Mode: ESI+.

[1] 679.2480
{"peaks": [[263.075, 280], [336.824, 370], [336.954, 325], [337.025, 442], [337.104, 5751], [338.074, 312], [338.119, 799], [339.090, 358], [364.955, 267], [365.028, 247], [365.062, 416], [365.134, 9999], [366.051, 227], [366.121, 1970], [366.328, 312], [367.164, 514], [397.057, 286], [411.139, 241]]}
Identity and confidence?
Candidate ion formulas, none certain: C29H43O18+ (93% of fragment height). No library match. RT = 58 s

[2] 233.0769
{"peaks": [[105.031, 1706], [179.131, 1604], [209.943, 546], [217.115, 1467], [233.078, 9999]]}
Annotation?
Composition C11H14NaO4+; not identified further. This ion alone may not settle the call. RT = 55 s

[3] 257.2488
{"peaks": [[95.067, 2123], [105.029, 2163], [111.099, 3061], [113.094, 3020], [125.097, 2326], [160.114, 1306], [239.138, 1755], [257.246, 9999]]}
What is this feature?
Tentative composition C16H33O2+. This scan alone may not settle the call. RT = 97 s

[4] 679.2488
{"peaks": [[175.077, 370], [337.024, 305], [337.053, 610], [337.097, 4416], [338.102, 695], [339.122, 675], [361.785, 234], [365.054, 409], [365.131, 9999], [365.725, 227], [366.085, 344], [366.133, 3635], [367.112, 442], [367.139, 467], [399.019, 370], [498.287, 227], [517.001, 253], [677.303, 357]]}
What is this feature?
Candidate ion formulas, none certain: C40H39O10+ (82% of fragment height). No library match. RT = 59 s

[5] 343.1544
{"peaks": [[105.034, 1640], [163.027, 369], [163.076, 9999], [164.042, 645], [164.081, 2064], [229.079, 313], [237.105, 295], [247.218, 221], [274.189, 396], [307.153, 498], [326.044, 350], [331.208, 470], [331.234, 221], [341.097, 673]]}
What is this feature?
Tentatively Di(propylene glycol) dibenzoate, CC(COCC(C)OC(=O)c1ccccc1)OC(=O)c1ccccc1 (C20H22O5, [M+H]+). This scan alone may not settle the call. Confidence 0.54. RT = 86 s.
Candidates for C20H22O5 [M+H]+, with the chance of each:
  54% Di(propylene glycol) dibenzoate, CC(COCC(C)OC(=O)c1ccccc1)OC(=O)c1ccccc1
  18% 2-(2-benzoyloxypropoxy)propyl benzoate, CC(COC(=O)c1ccccc1)OCC(C)OC(=O)c1ccccc1
  6% 3-(3-benzoyloxypropoxy)propyl benzoate, O=C(OCCCOCCCOC(=O)c1ccccc1)c1ccccc1
  6% 2-(1-benzoyloxypropan-2-yloxy)propyl benzoate, CC(COC(=O)c1ccccc1)OC(C)COC(=O)c1ccccc1
  16% something else

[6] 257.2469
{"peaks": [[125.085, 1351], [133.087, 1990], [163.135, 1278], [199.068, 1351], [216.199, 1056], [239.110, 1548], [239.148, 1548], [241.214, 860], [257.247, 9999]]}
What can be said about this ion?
Tentative composition C16H33O2+. This scan alone may not settle the call. RT = 95 s

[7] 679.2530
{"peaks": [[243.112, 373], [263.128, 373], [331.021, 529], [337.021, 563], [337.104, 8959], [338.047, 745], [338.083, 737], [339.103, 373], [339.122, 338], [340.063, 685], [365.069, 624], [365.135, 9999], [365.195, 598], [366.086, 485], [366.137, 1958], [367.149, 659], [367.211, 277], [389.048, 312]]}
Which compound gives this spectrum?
Candidate ion formulas, none certain: C33H43O15+ (94% of fragment height). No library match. RT = 61 s

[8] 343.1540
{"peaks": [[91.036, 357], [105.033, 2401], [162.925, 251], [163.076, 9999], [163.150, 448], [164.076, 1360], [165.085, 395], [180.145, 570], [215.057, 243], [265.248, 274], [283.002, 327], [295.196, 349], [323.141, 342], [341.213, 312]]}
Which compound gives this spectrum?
Likely Di(propylene glycol) dibenzoate, CC(COCC(C)OC(=O)c1ccccc1)OC(=O)c1ccccc1 or a close isomer (C20H22O5, [M+H]+). This scan alone may not settle the call. Confidence 0.70. RT = 152 s.
Candidates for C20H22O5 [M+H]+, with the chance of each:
  42% Di(propylene glycol) dibenzoate, CC(COCC(C)OC(=O)c1ccccc1)OC(=O)c1ccccc1
  7% 2-(2-benzoyloxypropoxy)propyl benzoate, CC(COC(=O)c1ccccc1)OCC(C)OC(=O)c1ccccc1
  5% 3-(3-benzoyloxypropoxy)propyl benzoate, O=C(OCCCOCCCOC(=O)c1ccccc1)c1ccccc1
  46% something else

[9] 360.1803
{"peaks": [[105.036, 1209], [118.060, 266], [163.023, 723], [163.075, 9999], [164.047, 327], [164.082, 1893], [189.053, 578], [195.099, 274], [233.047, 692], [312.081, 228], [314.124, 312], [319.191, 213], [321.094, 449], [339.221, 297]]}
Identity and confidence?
Tentatively Di(propylene glycol) dibenzoate, CC(COCC(C)OC(=O)c1ccccc1)OC(=O)c1ccccc1 (C20H22O5, [M+NH4]+). Likely class: Benzene and substituted derivatives. Confidence 0.60. RT = 152 s.
Candidates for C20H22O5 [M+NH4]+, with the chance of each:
  60% Di(propylene glycol) dibenzoate, CC(COCC(C)OC(=O)c1ccccc1)OC(=O)c1ccccc1
  14% 2-(2-benzoyloxypropoxy)propyl benzoate, CC(COC(=O)c1ccccc1)OCC(C)OC(=O)c1ccccc1
  6% 2-(1-benzoyloxypropan-2-yloxy)propyl benzoate, CC(COC(=O)c1ccccc1)OC(C)COC(=O)c1ccccc1
  4% 3-(3-benzoyloxypropoxy)propyl benzoate, O=C(OCCCOCCCOC(=O)c1ccccc1)c1ccccc1
  16% something else

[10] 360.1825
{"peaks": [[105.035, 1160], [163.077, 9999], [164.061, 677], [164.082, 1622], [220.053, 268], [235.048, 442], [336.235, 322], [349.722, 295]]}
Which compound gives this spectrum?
Likely Di(propylene glycol) dibenzoate, CC(COCC(C)OC(=O)c1ccccc1)OC(=O)c1ccccc1 or a close isomer (C20H22O5, [M+NH4]+). Likely class: Benzene and substituted derivatives. This scan alone may not settle the call. Confidence 0.78. RT = 54 s.
Candidates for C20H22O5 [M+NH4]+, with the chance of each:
  46% Di(propylene glycol) dibenzoate, CC(COCC(C)OC(=O)c1ccccc1)OC(=O)c1ccccc1
  19% 2-(2-benzoyloxypropoxy)propyl benzoate, CC(COC(=O)c1ccccc1)OCC(C)OC(=O)c1ccccc1
  9% 2-(1-benzoyloxypropan-2-yloxy)propyl benzoate, CC(COC(=O)c1ccccc1)OC(C)COC(=O)c1ccccc1
  8% 3-(3-benzoyloxypropoxy)propyl benzoate, O=C(OCCCOCCCOC(=O)c1ccccc1)c1ccccc1
  18% something else

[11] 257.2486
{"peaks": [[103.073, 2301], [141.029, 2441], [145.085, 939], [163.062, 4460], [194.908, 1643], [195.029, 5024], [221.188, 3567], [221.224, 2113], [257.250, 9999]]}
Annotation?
Tentative composition C16H33O2+. This scan alone may not settle the call. Much of the strong signal is not assigned to this ion. RT = 88 s

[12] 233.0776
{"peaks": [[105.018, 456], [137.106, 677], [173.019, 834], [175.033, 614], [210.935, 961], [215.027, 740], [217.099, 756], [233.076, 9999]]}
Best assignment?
Tentative composition C11H14NaO4+. This ion alone may not settle the call. RT = 68 s

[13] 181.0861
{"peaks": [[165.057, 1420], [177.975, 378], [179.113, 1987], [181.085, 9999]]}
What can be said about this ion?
Tentative composition C10H13O3+. This scan alone may not settle the call. RT = 67 s

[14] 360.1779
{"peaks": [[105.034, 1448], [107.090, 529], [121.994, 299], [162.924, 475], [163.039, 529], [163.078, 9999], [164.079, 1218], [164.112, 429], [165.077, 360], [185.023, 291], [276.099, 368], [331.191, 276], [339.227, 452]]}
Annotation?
Composition C20H26NO5+; not identified further. This scan alone may not settle the call. Much of the strong signal is not assigned to this ion. RT = 151 s

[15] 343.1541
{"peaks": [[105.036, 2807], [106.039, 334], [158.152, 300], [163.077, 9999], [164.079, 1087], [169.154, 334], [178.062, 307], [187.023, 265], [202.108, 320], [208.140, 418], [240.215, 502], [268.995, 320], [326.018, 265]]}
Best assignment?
Likely Di(propylene glycol) dibenzoate, CC(COCC(C)OC(=O)c1ccccc1)OC(=O)c1ccccc1 or a close isomer (C20H22O5, [M+H]+). This scan alone may not settle the call. Confidence 0.70. RT = 151 s.
Candidates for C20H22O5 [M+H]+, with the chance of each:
  42% Di(propylene glycol) dibenzoate, CC(COCC(C)OC(=O)c1ccccc1)OC(=O)c1ccccc1
  7% 2-(2-benzoyloxypropoxy)propyl benzoate, CC(COC(=O)c1ccccc1)OCC(C)OC(=O)c1ccccc1
  5% 3-(3-benzoyloxypropoxy)propyl benzoate, O=C(OCCCOCCCOC(=O)c1ccccc1)c1ccccc1
  46% something else

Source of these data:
Instrument: maXis
Method: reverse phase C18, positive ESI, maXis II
Run type: blank
Dataset: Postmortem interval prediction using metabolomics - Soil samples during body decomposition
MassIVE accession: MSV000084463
